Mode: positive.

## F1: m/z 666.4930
S [30 to 70%]: 67.0544 [C5H7+] / 81.0700 [C6H9+] / 97.1010 [C7H13+] / 107.0855 [C8H11+] / 109.1009 [C8H13+] / 313.2159 [C21H29O2+]
Vs [over 70%]: 71.0857 [C5H11+] / 99.0803 [C6H11O+] / 125.0960 [C8H13O+] / 331.2268 [C21H31O3+]
Interpretation: Tentative composition C38H68NO8+. Estimated probability 0.52. Eluted at 8.8 min.

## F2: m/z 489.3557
W [up to 10%]: 69.0704 [C5H9+] / 71.0857 [C5H11+] / 91.8673 / 107.0854 [C8H11+] / 121.1013 / 133.1016 / 135.1170
M [10 to 30%]: 179.1426 [C12H19O+] / 277.2156 [C18H29O2+]
Vs [over 70%]: 489.3533 [C28H50NaO5+ precursor]
Interpretation: Likely formula C28H50O5 ([M+Na]+, ion C28H50NaO5+). A better scan would help confirm this. Estimated probability 0.82. Eluted at 8.9 min.

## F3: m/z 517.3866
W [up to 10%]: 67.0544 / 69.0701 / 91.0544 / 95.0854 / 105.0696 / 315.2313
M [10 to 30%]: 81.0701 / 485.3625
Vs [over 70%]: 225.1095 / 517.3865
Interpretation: Low-mass fragments fit 105.0696 C8H9+, 95.0854 C7H11+, 91.0544 C7H7+, 81.0701 C6H9+, 69.0701 C5H9+, 67.0544 C5H7+. Eluted at 9.0 min.

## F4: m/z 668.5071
M [10 to 30%]: 93.0698 [C7H9+] / 107.0852 [C8H11+] / 121.1011 / 123.1166 [C9H15+] / 173.1320 [C13H17+]
S [30 to 70%]: 67.0545 [C5H7+] / 109.1011 [C8H13+] / 293.2470 [C19H33O2+]
Vs [over 70%]: 81.0700 [C6H9+] / 95.0855 [C7H11+]
Interpretation: Tentative composition C38H70NO8+. Estimated probability 0.53. Eluted at 9.1 min.

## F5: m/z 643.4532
W [up to 10%]: 221.1147 [C11H18NaO3+] / 247.1298 [C13H20NaO3+] / 333.2004 / 333.2372 / 334.2073 / 349.2330 / 351.2142 [C18H32NaO5+]
M [10 to 30%]: 331.2217
S [30 to 70%]: 643.4537 [C37H64NaO7+ precursor]
Vs [over 70%]: 335.2187 [C18H32NaO4+]
Interpretation: Tentative composition C37H64NaO7+. This ion alone may not settle the call. Estimated probability 0.66. Eluted at 9.1 min.

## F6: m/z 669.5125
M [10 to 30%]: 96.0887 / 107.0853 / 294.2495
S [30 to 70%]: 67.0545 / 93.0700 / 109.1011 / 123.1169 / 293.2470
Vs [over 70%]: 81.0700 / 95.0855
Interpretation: Low-mass fragments fit 123.1169 C9H15+, 109.1011 C8H13+, 107.0853 C8H11+, 95.0855 C7H11+, 93.0700 C7H9+, 81.0700 C6H9+, 67.0545 C5H7+. Eluted at 9.1 min.

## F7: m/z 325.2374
M [10 to 30%]: 67.0545 [C5H7+] / 81.0701 [C6H9+] / 95.0854 [C7H11+] / 97.1013 [C7H13+] / 109.1011 [C8H13+] / 275.2004 [C18H27O2+]
S [30 to 70%]: 71.0860 [C5H11+] / 99.0804 [C6H11O+] / 125.0959 [C8H13O+]
Vs [over 70%]: 293.2114 [C18H29O3+]
Interpretation: Tentatively the lipid FA 18:3;O2 methyl ester (C19H32O4, [M+H]+). Estimated probability 0.62. Eluted at 9.1 min.

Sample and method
Source given for the study: environmental samples
MS platform: Q Exactive
Study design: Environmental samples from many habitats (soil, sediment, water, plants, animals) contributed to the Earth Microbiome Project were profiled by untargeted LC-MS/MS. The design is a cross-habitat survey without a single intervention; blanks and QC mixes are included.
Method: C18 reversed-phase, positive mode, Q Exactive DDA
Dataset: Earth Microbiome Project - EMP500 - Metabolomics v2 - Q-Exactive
